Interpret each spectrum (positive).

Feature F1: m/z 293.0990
# Intense [above 20% of base peak]
132.0658 [C5H10NO3+] 160.0606 [C6H10NO4+]
# Moderate [5-20%]
247.0922 [C9H15N2O6+ loss of CH2O2] 284.0655
# Faint [below 5%]
90.0111 109.9308 177.8962 207.8319 222.9680 237.1127 248.0405 257.3097 282.1630 288.7671
ID: Best ion formula, uncertain: C10H17N2O8+. This spectrum alone may not be enough to confirm it. Observed at 3.8 min.
Possible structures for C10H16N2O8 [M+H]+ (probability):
  0.48 EDTA, O=C(O)CN(CCN(CC(=O)O)CC(=O)O)CC(=O)O
  0.52 other

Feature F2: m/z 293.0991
# Intense [above 20% of base peak]
132.0659 [C5H10NO3+] 160.0608 [C6H10NO4+]
# Moderate [5-20%]
247.0932 [C9H15N2O6+ loss of CH2O2] 284.0664
# Faint [below 5%]
90.0089 118.1524 161.0645 165.9646 202.1785 207.8136 249.9746 257.7900 264.7821 272.0265
ID: Best ion formula, uncertain: C10H17N2O8+. This spectrum alone may not be enough to confirm it. Observed at 5.3 min.
Possible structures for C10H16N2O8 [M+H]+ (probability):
  0.48 EDTA, O=C(O)CN(CCN(CC(=O)O)CC(=O)O)CC(=O)O
  0.52 other

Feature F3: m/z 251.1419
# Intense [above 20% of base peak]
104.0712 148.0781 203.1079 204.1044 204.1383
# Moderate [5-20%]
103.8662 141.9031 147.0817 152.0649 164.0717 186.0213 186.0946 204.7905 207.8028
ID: By mass alone: 104.0712 C4H10NO2+. Observed at 5.6 min.

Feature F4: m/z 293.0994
# Intense [above 20% of base peak]
132.0662 [C5H10NO3+] 160.0612 [C6H10NO4+] 247.1087
# Moderate [5-20%]
247.0936 [C9H15N2O6+ loss of CH2O2] 284.0671
# Faint [below 5%]
71.0166 90.0078 90.1034 93.9275 100.8518 161.0652 164.0159 175.9432 207.8069
ID: Best ion formula, uncertain: C10H17N2O8+. This spectrum alone may not be enough to confirm it. Observed at 7.1 min.
Possible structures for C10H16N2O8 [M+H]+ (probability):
  0.42 EDTA, O=C(O)CN(CCN(CC(=O)O)CC(=O)O)CC(=O)O
  0.58 other

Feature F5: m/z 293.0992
# Intense [above 20% of base peak]
132.0663 [C5H10NO3+] 160.0612 [C6H10NO4+]
# Moderate [5-20%]
247.0935 [C9H15N2O6+ loss of CH2O2] 284.0668
# Faint [below 5%]
71.0168 79.0516 90.0085 119.1416 127.8607 161.0645 173.0714 203.2059 207.8070 225.9651
ID: Best ion formula, uncertain: C10H17N2O8+. This spectrum alone may not be enough to confirm it. Observed at 8.3 min.
Possible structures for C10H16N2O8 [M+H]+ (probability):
  0.48 EDTA, O=C(O)CN(CCN(CC(=O)O)CC(=O)O)CC(=O)O
  0.52 other

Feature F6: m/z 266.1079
# Intense [above 20% of base peak]
182.0502 [C6H8N5S+ loss of C5H8O]
# Moderate [5-20%]
231.0706 [C11H11N4S+ loss of H2O + NH3]
# Faint [below 5%]
60.9794 65.9518 76.0679 79.8733 120.1077 125.8826 126.8885 183.0534 206.7970 207.8162 249.9442 264.0932
ID: Likely CSc1nc(NCC=C(C)CO)c2[nH]cnc2n1 (C11H15N5OS, [M+H]+). This scan alone may not settle the call. Observed at 8.4 min.
Possible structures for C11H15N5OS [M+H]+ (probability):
  0.75 CSc1nc(NCC=C(C)CO)c2[nH]cnc2n1
  0.25 other

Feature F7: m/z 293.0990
# Intense [above 20% of base peak]
132.0661 [C5H10NO3+] 160.0612 [C6H10NO4+]
# Moderate [5-20%]
247.0933 [C9H15N2O6+ loss of CH2O2] 284.0666
# Faint [below 5%]
90.0105 93.9162 107.9602 126.8895 161.0647 207.8164 242.8574 250.0011 266.1516 290.2824
ID: Best ion formula, uncertain: C10H17N2O8+. This spectrum alone may not be enough to confirm it. Observed at 10.2 min.
Possible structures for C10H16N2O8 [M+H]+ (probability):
  0.48 EDTA, O=C(O)CN(CCN(CC(=O)O)CC(=O)O)CC(=O)O
  0.52 other

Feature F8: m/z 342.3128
# Intense [above 20% of base peak]
226.2173 [C14H28NO+] 284.0671 314.1870
# Moderate [5-20%]
90.0107 100.0762 [C5H10NO+] 155.8156 161.1412 171.1499 [C9H19N2O+] 207.8104 227.2209 243.2438 [C14H31N2O+ loss of C5H9NO] 250.0027 329.6855 334.0106
ID: Likely formula C19H39N3O2 ([M+H]+, ion C19H40N3O2+). Observed at 13.0 min.
Possible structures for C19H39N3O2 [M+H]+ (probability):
  0.10 CCCCCCCCCC(=O)NCCCCNCCCNC(C)=O (in silico)
  0.90 other

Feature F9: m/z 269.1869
# Intense [above 20% of base peak]
128.1076 [C7H14NO+] 241.1920 [C13H25N2O2+ loss of CO]
# Moderate [5-20%]
242.1954
# Faint [below 5%]
100.1127 112.1127 129.1110 223.0873
ID: Best ion formula, uncertain: C14H25N2O3+. Observed at 13.4 min.

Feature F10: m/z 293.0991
# Intense [above 20% of base peak]
132.0662 [C5H10NO3+] 160.0612 [C6H10NO4+]
# Moderate [5-20%]
247.0936 [C9H15N2O6+ loss of CH2O2] 284.0665
# Faint [below 5%]
90.0115 119.0034 152.1500 152.9909 155.9940 161.0644 173.0619 207.8211 214.8057 232.7829
ID: Best ion formula, uncertain: C10H17N2O8+. This spectrum alone may not be enough to confirm it. Observed at 14.8 min.
Possible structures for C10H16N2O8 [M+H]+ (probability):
  0.42 EDTA, O=C(O)CN(CCN(CC(=O)O)CC(=O)O)CC(=O)O
  0.58 other

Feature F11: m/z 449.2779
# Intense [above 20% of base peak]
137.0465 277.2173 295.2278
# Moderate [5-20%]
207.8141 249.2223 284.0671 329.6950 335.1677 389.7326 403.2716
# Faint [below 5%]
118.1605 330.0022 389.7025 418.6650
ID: Candidate ion formulas, none certain: C23H37N4O5+, score 0.25. Observed at 14.8 min.

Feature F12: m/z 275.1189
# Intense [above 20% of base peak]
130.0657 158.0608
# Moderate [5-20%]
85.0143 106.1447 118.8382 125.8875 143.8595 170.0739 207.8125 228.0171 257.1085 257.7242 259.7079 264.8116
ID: Losses from the precursor: H2O to 257.1085. Candidate ion formulas, none certain: C18H15N2O+, score 0.96. If right, neutral C18H14N2O, [M+H]+. Assuming C18H15N2O+: assigned ions: 257.1085 C18H13N2+, 158.0608 C10H8NO+, 130.0657 C9H8N+. Observed at 15.7 min.

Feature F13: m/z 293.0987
# Intense [above 20% of base peak]
132.0661 [C5H10NO3+] 160.0611 [C6H10NO4+]
# Moderate [5-20%]
247.0934 [C9H15N2O6+ loss of CH2O2] 284.0667
# Faint [below 5%]
71.0167 90.0114 94.9745 172.1596 185.8922 187.9272 207.8207 235.0199 258.7149 274.3287
ID: Best ion formula, uncertain: C10H17N2O8+. This spectrum alone may not be enough to confirm it. Observed at 16.5 min.
Possible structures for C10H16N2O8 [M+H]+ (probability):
  0.35 EDTA, O=C(O)CN(CCN(CC(=O)O)CC(=O)O)CC(=O)O
  0.65 other

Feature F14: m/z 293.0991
# Intense [above 20% of base peak]
132.0662 [C5H10NO3+] 160.0611 [C6H10NO4+]
# Moderate [5-20%]
247.0937 [C9H15N2O6+ loss of CH2O2] 284.0672
# Faint [below 5%]
90.0120 106.0946 157.1649 161.0648 185.9000 207.8124 208.8309 210.0311 265.2297 268.7211
ID: Best ion formula, uncertain: C10H17N2O8+. This spectrum alone may not be enough to confirm it. Observed at 17.3 min.
Possible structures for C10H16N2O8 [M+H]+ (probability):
  0.48 EDTA, O=C(O)CN(CCN(CC(=O)O)CC(=O)O)CC(=O)O
  0.52 other

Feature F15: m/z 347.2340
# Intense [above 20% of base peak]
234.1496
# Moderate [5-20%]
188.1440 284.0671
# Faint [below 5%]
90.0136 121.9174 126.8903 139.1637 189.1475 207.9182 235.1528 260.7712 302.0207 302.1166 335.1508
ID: Candidate ion formulas, none certain: C20H31N2O3+, score 0.14. Observed at 17.6 min.

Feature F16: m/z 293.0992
# Intense [above 20% of base peak]
132.0661 [C5H10NO3+] 160.0612 [C6H10NO4+]
# Moderate [5-20%]
247.0938 [C9H15N2O6+ loss of CH2O2] 284.0669
# Faint [below 5%]
71.0167 90.0130 94.9957 98.9515 107.0334 117.0439 160.9801 161.0642 207.7926 249.9778
ID: [M+H]+ of C10H16N2O8; best candidate, uncertain: EDTA, O=C(O)CN(CCN(CC(=O)O)CC(=O)O)CC(=O)O. Class: Carboxylic acids and derivatives. This scan alone may not settle the call. Observed at 18.7 min.
Possible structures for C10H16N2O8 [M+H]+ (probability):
  0.56 EDTA, O=C(O)CN(CCN(CC(=O)O)CC(=O)O)CC(=O)O
  0.10 O=COCN(CCN(CC(=O)O)CC(=O)O)COC=O
  0.04 O=CC(O)N(CCN(CC(=O)O)CC(=O)O)CC(=O)O
  0.04 EDDS, O=C(O)CC(NCCNC(CC(=O)O)C(=O)O)C(=O)O
  0.26 other

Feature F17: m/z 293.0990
# Intense [above 20% of base peak]
132.0661 [C5H10NO3+] 160.0612 [C6H10NO4+]
# Moderate [5-20%]
247.0933 [C9H15N2O6+ loss of CH2O2] 284.0666
# Faint [below 5%]
87.0892 90.0131 96.8776 143.8830 159.1082 183.8008 196.9061 208.0789 210.0799 253.3042
ID: [M+H]+ of C10H16N2O8; best candidate, uncertain: EDTA, O=C(O)CN(CCN(CC(=O)O)CC(=O)O)CC(=O)O. This spectrum alone may not be enough to confirm it. Observed at 19.4 min.
Possible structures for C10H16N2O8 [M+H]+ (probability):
  0.51 EDTA, O=C(O)CN(CCN(CC(=O)O)CC(=O)O)CC(=O)O
  0.03 O=CC(O)N(CCN(CC(=O)O)CC(=O)O)CC(=O)O
  0.46 other

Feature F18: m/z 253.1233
# Intense [above 20% of base peak]
105.0341 [C7H5O+]
# Moderate [5-20%]
55.8956 58.0576 69.0680 72.0883 90.0132 111.1031 125.9023 151.0399 202.9325 206.0350 207.8140 210.0908 249.9835
ID: Best ion formula, uncertain: C17H17O2+. Observed at 19.7 min.

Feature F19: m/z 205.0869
# Intense [above 20% of base peak]
149.0241 [C8H5O3+ loss of C4H8]
# Moderate [5-20%]
178.0395 196.0500
# Faint [below 5%]
50.9734 50.9884 73.9575 75.9992 98.0052 119.9550 119.9894
ID: [M+H-H2O]+ of C12H14O4; best candidate, uncertain: Monobutyl phthalate, CCCCOC(=O)c1ccccc1C(=O)O. Class: Benzene and substituted derivatives. Observed at 24.2 min.
Possible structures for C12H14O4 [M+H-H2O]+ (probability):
  0.51 Monobutyl phthalate, CCCCOC(=O)c1ccccc1C(=O)O
  0.10 Diethyl phthalate, CCOC(=O)c1ccccc1C(=O)OCC
  0.39 other

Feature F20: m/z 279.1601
# Intense [above 20% of base peak]
149.0240 [C8H5O3+]
# Moderate [5-20%]
90.0151
# Faint [below 5%]
81.9164 82.8982 87.1143 88.0117 97.0675 114.8957 144.8536 177.0342 207.8078 232.9564 240.0205 263.1274
ID: Likely formula C16H22O4 ([M+H]+, ion C16H23O4+). Class: Benzene and substituted derivatives. Observed at 25.0 min.
Possible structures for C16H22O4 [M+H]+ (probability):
  0.16 Diisobutyl phthalate, CC(C)COC(=O)c1ccccc1C(=O)OCC(C)C
  0.07 Dibutyl phthalate, CCCCOC(=O)c1ccccc1C(=O)OCCCC
  0.07 Octyl hydrogen phthalate, CCCCCCCCOC(=O)c1ccccc1C(=O)O
  0.70 other

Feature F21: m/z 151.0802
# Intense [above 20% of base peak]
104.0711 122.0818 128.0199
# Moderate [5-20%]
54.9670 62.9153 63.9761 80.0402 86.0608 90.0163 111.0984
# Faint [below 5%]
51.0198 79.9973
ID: Best ion formula, uncertain: C5H12NO4+. What was isolated is the M+1 isotope of that ion. Observed at 26.1 min.

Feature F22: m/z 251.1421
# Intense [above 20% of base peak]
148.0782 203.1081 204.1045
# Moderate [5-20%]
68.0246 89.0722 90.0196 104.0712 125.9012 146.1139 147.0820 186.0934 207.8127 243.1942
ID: By mass alone: 104.0712 C4H10NO2+. Observed at 30.0 min.

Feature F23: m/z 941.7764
# Intense [above 20% of base peak]
339.2518 [C18H36NaO4+] 657.5071 [C39H70NaO6+] 659.5235 660.5272
# Moderate [5-20%]
284.0661 340.2563 658.5107
# Faint [below 5%]
373.4189 389.6888 389.8124 646.2112 661.5274 810.1896 830.9553
ID: Best ion formula, uncertain: C57H106NaO8+. Observed at 31.6 min.

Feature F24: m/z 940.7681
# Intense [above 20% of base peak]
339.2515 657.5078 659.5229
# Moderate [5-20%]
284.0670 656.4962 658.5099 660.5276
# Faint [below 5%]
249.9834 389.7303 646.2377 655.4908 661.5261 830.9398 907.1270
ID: Best ion formula, uncertain: C57H104NaO8+. Observed at 32.2 min.

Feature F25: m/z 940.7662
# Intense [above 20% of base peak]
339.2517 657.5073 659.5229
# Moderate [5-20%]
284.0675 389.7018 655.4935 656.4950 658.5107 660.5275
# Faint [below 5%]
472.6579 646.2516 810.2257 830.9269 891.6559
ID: Best ion formula, uncertain: C57H104NaO8+. Observed at 32.9 min.

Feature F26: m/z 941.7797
# Intense [above 20% of base peak]
339.2516 [C18H36NaO4+] 657.5080 [C39H70NaO6+] 659.5229 [C39H72NaO6+] 660.5272
# Moderate [5-20%]
284.0663 389.7152 658.5112
# Faint [below 5%]
257.7600 329.7269 340.2550 468.9166 537.7173 646.2445 810.2836
ID: Best ion formula, uncertain: C57H106NaO8+. Observed at 33.8 min.

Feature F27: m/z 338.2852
# Intense [above 20% of base peak]
134.0970 [C9H12N+] 266.1913 [C19H24N+ loss of C5H12] 267.1994 [C19H25N+•]
# Moderate [5-20%]
106.0657 [C7H8N+] 135.1004 268.2024 282.2225 [C20H28N+ loss of C4H8] 338.2852 [C24H36N+ (precursor)]
# Faint [below 5%]
90.0308 207.8293 226.1606 252.1756 [C18H22N+ loss of C6H14] 284.0669 329.7207
ID: Likely CC(C)(C)CC(C)(C)c1ccc(Nc2ccc(C(C)(C)C)cc2)cc1 (C24H35N, [M+H]+). Class: Benzene and substituted derivatives. Observed at 33.9 min.
Possible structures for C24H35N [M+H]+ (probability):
  0.75 CC(C)(C)CC(C)(C)c1ccc(Nc2ccc(C(C)(C)C)cc2)cc1
  0.25 other

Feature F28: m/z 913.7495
# Intense [above 20% of base peak]
615.4969 [C37H68NaO5+] 616.5004 657.5076 [C39H70NaO6+] 658.5110
# Moderate [5-20%]
284.0667 335.2202 [C18H32NaO4+] 389.6795 389.7853 633.5065 [C37H70NaO6+] 646.2582 655.4923 [C39H68NaO6+] 656.4957 805.1218 818.7327
ID: Best ion formula, uncertain: C55H102NaO8+. Observed at 34.1 min.

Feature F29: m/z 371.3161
# Intense [above 20% of base peak]
111.0441 [C6H7O2+] 129.0546 [C6H9O3+] 147.0651 [C6H11O4+] 259.1898 [C14H27O4+]
# Moderate [5-20%]
90.0296 101.0597 [C5H9O2+] 207.8250 241.1792 284.0654 329.7227
# Faint [below 5%]
165.9774 216.8975 249.9955 316.3481
ID: [M+H]+ of C22H42O4; best candidate, uncertain: Di(2-ethylhexyl) adipate, CCCCC(CC)COC(=O)CCCCC(=O)OCC(CC)CCCC. Class: Fatty Acyls. Observed at 34.4 min.
Possible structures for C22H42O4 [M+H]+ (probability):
  0.68 Di(2-ethylhexyl) adipate, CCCCC(CC)COC(=O)CCCCC(=O)OCC(CC)CCCC
  0.05 bis(2,2,4-trimethylpentyl) hexanedioate, CC(C)CC(C)(C)COC(=O)CCCCC(=O)OCC(C)(C)CC(C)C
  0.04 Dioctyl adipate, CCCCCCCCOC(=O)CCCCC(=O)OCCCCCCCC
  0.23 other

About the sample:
Study organism: Actinobacteria
Study design: Actinobacteria isolated from ancient polar environments were cultured and their extracts profiled by LC-MS to assess specialized metabolite potential. Each isolate has two runs, and the study compares metabolite profiles across isolates and taxa.
Title: Awakening ancient polar Actinobacteria: diversity, evolution and specialized metabolite potential
